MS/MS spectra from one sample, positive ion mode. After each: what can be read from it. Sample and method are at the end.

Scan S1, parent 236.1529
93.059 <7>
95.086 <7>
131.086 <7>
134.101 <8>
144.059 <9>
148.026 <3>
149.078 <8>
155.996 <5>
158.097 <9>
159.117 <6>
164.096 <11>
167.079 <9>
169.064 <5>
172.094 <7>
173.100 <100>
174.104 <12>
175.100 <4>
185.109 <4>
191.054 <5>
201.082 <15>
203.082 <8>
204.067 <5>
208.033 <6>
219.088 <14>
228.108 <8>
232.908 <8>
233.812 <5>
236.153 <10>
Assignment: Small ions: 159.117 C12H15+. RT = 135 s

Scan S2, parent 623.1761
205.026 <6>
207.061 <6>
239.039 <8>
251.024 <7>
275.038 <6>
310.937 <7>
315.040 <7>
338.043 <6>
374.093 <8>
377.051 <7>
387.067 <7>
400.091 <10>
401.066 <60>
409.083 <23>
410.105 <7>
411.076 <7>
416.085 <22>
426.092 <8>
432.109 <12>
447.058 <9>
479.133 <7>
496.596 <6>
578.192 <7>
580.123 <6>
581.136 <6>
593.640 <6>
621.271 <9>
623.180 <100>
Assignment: Ranked ion formulas (unconfirmed): C24H35N2O15S+ 0.08. RT = 316 s

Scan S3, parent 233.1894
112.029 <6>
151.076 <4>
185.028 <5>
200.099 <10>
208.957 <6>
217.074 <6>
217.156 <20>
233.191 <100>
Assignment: Ion formula probably C16H25O+. May be an in-source fragment. RT = 523 s

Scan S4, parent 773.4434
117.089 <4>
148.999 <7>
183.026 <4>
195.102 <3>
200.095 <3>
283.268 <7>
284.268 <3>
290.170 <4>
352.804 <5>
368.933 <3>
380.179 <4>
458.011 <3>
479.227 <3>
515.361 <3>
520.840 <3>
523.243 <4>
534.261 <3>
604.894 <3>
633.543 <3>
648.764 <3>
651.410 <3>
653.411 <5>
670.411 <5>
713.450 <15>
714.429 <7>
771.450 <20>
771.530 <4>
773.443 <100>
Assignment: Ion formula probably C38H70KO13+. This ion alone may not settle the call. RT = 810 s

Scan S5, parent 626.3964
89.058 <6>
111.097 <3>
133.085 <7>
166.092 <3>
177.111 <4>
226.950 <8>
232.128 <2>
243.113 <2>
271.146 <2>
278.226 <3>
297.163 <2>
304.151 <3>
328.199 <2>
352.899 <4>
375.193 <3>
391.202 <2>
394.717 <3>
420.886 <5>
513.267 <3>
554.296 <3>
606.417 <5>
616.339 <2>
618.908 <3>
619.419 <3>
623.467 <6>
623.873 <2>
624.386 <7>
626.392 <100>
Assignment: Ion formula probably C26H60NO15+. This ion alone may not settle the call. RT = 877 s

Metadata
Organism or sample type: Citrus sinensis
Mass spectrometer: maXis 4G
Study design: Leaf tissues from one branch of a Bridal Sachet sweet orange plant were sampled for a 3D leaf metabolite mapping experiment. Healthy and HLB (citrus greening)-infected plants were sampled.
Extract: ethanol (100%)
Material: leaf
Dataset: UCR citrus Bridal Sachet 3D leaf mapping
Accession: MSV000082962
